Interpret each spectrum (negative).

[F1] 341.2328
59.014:5.0 "C2H3O2-"
84.022:6.8
89.024:2.6 "C3H5O3-"
97.066:8.0 "C6H9O-"
99.045:2.6 "C5H7O2-"
121.029:3.2 "C7H5O2-"
171.102:24.3 "C9H15O3-"
175.040:4.0
177.055:19.3 "C10H9O3-"
193.123:11.4 "C12H17O2-"
221.045:12.0
225.149:16.0
243.159:6.2
341.233:100.0 "C19H33O5- precursor"
-> Tentatively the lipid FA 18:2;O3 methyl ester (C19H34O5, [M-H]-). (p = 0.54). Energy setting: 27.5.

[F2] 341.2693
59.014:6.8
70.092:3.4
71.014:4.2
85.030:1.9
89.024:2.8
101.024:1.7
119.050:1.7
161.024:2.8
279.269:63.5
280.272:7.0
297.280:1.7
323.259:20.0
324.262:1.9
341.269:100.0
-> C20H37O4-; most likely C20H38O4 as [M-H]-. No structure assigned. Energy setting: 27.5.

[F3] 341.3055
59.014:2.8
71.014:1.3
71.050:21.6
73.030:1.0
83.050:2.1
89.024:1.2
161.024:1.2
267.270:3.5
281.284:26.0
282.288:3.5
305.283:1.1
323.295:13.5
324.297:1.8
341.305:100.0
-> Composition C21H41O3-; not identified further. Energy setting: 27.5.

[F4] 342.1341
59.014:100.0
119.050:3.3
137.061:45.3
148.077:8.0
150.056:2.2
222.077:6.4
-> Tentative formulas, best first: C19H20NO5- 0.59. If right, neutral C19H21NO5, [M-H]-. If C19H20NO5-: main product ions: 222.077 C11H12NO4-, 148.077 C9H10NO-, 137.061 C8H9O2-, 59.014 C2H3O2-. Energy setting: 27.5.

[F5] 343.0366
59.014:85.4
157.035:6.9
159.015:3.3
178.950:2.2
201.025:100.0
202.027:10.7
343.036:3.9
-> Fragments with one fitting formula: 59.014 C2H3O2-. Tentative formulas, best first: C11H11N4O7S- 0.12. Energy setting: 27.5.

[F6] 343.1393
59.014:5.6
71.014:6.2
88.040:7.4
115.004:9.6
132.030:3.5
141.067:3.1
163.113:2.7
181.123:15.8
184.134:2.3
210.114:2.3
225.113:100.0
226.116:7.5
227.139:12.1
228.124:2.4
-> Fragments with one fitting formula: 115.004 C4H3O4-, 88.040 C3H6NO2-, 71.014 C3H3O2-, 59.014 C2H3O2-. Energy setting: 27.5.

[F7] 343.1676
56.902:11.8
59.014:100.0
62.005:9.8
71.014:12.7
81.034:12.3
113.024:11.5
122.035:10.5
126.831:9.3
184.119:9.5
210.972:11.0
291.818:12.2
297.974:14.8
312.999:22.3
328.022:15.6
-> Fragments with one fitting formula: 81.034 C5H5O-, 71.014 C3H3O2-, 59.014 C2H3O2-. Tentative formulas, best first: C19H23N2O4- 0.13. Energy setting: 27.5.

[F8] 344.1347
59.014:4.2 "C2H3O2-"
61.988:100.0
174.017:5.3
-> Best ion formula, uncertain: C15H22NO8-. (p = 0.51). Energy setting: 27.5.

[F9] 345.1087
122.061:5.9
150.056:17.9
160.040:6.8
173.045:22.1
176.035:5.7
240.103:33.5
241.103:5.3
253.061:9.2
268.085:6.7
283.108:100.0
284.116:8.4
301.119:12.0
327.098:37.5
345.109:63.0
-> Neutral losses: H2O to 327.098, CO2 to 301.119. Fragments with one fitting formula: 150.056 C8H8NO2-, 122.061 C7H8NO-. Energy setting: 27.5.

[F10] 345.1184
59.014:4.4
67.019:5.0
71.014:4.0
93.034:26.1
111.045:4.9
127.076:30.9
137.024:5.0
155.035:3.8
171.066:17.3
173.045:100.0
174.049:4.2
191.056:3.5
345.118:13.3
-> Fragments with one fitting formula: 127.076 C7H11O2-, 93.034 C6H5O-. Possible markers: 93.034 (phenolate). Energy setting: 27.5.

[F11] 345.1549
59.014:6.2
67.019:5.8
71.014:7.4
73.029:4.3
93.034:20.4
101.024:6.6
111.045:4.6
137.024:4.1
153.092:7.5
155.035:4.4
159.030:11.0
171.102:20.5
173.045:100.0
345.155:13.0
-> Fragments with one fitting formula: 101.024 C4H5O3-, 93.034 C6H5O-, 71.014 C3H3O2-, 67.019 C4H3O-, 59.014 C2H3O2-. Possible markers: 93.034 (phenolate). Energy setting: 27.5.

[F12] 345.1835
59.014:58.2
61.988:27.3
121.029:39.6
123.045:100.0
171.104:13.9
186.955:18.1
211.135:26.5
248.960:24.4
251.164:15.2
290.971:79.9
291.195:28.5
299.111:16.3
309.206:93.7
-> Fragments with one fitting formula: 171.104 C9H15O3-, 123.045 C7H7O2-, 59.014 C2H3O2-. Energy setting: 27.5.

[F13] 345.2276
59.014:2.2 "C2H3O2-"
93.034:8.6 "C6H5O-"
111.081:1.9 "C7H11O-"
125.097:2.3 "C8H13O-"
137.024:2.4 "C7H5O3-"
139.113:2.1 "C9H15O-"
149.024:3.6 "C8H5O3-"
171.102:1.8 "C9H15O3-"
247.206:10.6 "C17H27O-"
265.217:8.0
291.196:5.2 "C18H27O3-"
309.207:14.8
327.217:17.0
345.228:100.0 "C18H33O6- precursor"
-> C18H33O6-; most likely C18H34O6 as [M-H]-. No structure assigned. Likely class: Fatty Acyls. (p = 0.96). Energy setting: 27.5.
Candidates for C18H34O6 [M-H]-, with the chance of each: Phloionic acid, O=C(O)CCCCCCCC(O)C(O)CCCCCCCC(=O)O, p=0.30; O=C(O)CCCCCCCCC(O)C(O)CCCCCCC(=O)O (in silico), p=0.03; something else, p=0.67

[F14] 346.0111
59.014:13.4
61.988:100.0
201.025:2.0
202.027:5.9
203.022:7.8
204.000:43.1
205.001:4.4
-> Fragments with one fitting formula: 59.014 C2H3O2-. Energy setting: 27.5.

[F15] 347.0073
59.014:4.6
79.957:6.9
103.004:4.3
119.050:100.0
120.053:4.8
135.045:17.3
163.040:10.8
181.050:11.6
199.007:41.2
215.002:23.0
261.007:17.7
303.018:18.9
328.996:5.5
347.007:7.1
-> Neutral losses: CO2 to 303.018, C3H2O3 to 261.007. Fragments with one fitting formula: 119.050 C8H7O-. Energy setting: 27.5.

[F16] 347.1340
57.034:3.0
59.014:5.1 "C2H3O2-"
71.014:5.9 "C3H3O2-"
83.050:8.1 "C5H7O-"
93.034:4.9 "C6H5O-"
101.024:2.9
111.045:3.2
111.081:68.0 "C7H11O-"
129.092:4.2 "C7H13O2-"
155.035:4.1 "C7H7O4-"
173.046:11.3 "C7H9O5-"
173.082:100.0 "C8H13O4-"
174.085:5.0
347.134:27.2 "C15H23O9- precursor"
-> Best ion formula, uncertain: C15H23O9-. (p = 0.51). Energy setting: 27.5.

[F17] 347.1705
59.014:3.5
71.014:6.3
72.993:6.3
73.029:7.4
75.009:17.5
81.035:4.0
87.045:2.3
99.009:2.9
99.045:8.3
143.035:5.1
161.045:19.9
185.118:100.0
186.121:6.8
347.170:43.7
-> Neutral losses: C6H10O5 to 185.118. Fragments with one fitting formula: 99.045 C5H7O2-, 75.009 C2H3O3-, 73.029 C3H5O2-, 72.993 C2HO3-, 71.014 C3H3O2-. Energy setting: 27.5.

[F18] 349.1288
59.014:23.6 "C2H3O2-"
69.034:14.8 "C4H5O-"
71.014:15.6 "C3H3O2-"
85.029:18.2 "C4H5O2-"
95.050:28.4 "C6H7O-"
111.009:70.6 "C5H3O3-"
121.029:17.9 "C7H5O2-"
123.081:100.0 "C8H11O-"
137.061:17.3 "C8H9O2-"
149.061:18.4 "C9H9O2-"
181.050:33.8 "C9H9O4-"
211.061:30.6 "C10H11O5-"
229.071:16.7 "C10H13O6-"
349.129:37.7 "C18H21O7- precursor"
-> Best ion formula, uncertain: C18H21O7-. (p = 0.79). Energy setting: 27.5.

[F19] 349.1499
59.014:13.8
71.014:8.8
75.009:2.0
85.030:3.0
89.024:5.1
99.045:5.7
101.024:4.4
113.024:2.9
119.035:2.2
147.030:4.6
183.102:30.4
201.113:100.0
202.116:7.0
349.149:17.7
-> Fragments with one fitting formula: 99.045 C5H7O2-, 89.024 C3H5O3-, 71.014 C3H3O2-, 59.014 C2H3O2-. Energy setting: 27.5.

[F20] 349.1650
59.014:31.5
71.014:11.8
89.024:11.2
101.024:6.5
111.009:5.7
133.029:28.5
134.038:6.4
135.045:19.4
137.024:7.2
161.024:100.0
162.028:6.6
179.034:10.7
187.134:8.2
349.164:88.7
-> Fragments with one fitting formula: 111.009 C5H3O3-, 101.024 C4H5O3-, 89.024 C3H5O3-, 71.014 C3H3O2-, 59.014 C2H3O2-. Energy setting: 27.5.

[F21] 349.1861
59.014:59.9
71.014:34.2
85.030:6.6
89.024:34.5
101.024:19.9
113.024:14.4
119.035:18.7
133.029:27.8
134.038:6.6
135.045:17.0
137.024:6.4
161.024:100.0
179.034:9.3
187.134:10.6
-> Neutral losses: C6H10O5 to 187.134. Fragments with one fitting formula: 137.024 C7H5O3-, 113.024 C5H5O3-, 101.024 C4H5O3-, 89.024 C3H5O3-, 85.030 C4H5O2-, 71.014 C3H3O2-, 59.014 C2H3O2-. Possible markers: 89.024 (lactate). Energy setting: 27.5.

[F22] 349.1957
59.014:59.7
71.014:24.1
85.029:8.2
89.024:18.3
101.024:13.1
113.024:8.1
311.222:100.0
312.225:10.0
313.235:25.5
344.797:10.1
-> Fragments with one fitting formula: 113.024 C5H5O3-, 101.024 C4H5O3-, 89.024 C3H5O3-, 85.029 C4H5O2-, 71.014 C3H3O2-, 59.014 C2H3O2-. Possible markers: 89.024 (lactate). Energy setting: 27.5.

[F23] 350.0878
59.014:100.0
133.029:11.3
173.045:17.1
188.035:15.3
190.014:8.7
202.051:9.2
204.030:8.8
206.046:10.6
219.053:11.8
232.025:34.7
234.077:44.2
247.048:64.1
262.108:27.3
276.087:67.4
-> Neutral losses: C2H2O3 to 276.087, C6H10O5 to 188.035. Fragments with one fitting formula: 59.014 C2H3O2-. Energy setting: 27.5.

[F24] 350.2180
59.014:9.0 "C2H3O2-"
61.988:100.0
64.925:2.3
74.983:2.6
96.960:2.8
111.905:2.2
271.060:2.7
-> Best ion formula, uncertain: C16H32NO7-. (p = 0.53). Energy setting: 27.5.

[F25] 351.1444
59.014:20.1 "C2H3O2-"
71.014:20.0 "C3H3O2-"
95.087:18.2 "C7H11-"
107.086:31.5 "C8H11-"
137.061:29.7 "C8H9O2-"
139.076:81.5 "C8H11O2-"
151.076:100.0 "C9H11O2-"
157.087:25.4 "C8H13O3-"
169.087:20.7 "C9H13O3-"
183.066:64.1 "C9H11O4-"
201.077:73.3 "C9H13O5-"
213.077:82.7 "C10H13O5-"
231.087:30.6
351.144:98.6 "C18H23O7- precursor"
-> Best ion formula, uncertain: C18H23O7-. (p = 0.57). Energy setting: 27.5.

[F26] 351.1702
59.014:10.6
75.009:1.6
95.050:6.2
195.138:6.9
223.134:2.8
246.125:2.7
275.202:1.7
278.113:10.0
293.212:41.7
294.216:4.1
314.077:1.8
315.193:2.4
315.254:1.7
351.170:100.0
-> Fragments with one fitting formula: 95.050 C6H7O-, 59.014 C2H3O2-. Energy setting: 27.5.

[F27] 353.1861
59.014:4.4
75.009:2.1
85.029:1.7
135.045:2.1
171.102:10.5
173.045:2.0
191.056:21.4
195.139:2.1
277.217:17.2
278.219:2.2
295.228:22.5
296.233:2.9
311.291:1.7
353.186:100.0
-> Fragments with one fitting formula: 85.029 C4H5O2-, 75.009 C2H3O3-, 59.014 C2H3O2-. Energy setting: 27.5.

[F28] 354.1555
59.014:2.5
114.092:8.1 "C6H12NO-"
116.072:100.0 "C5H10NO2-"
117.075:2.9
158.082:10.9 "C7H12NO3-"
310.166:36.7
311.169:3.1
354.155:15.1 "C17H24NO7- precursor"
-> Best ion formula, uncertain: C17H24NO7-. (p = 0.79). Energy setting: 27.5.

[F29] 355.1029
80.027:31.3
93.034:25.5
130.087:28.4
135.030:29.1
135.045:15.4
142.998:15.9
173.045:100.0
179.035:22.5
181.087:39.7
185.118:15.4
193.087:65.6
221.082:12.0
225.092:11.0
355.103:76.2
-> Fragments with one fitting formula: 130.087 C6H12NO2-, 93.034 C6H5O-. Possible markers: 93.034 (phenolate). Tentative formulas, best first: C10H20N4O8P- 0.32. Energy setting: 27.5.

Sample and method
Organism listed for the study: Osmanthus fragrans
Acquired on: Q Exactive
Dataset: Reference metabolome of Osmanthus fragrans, several tissues, redundant spectra removed
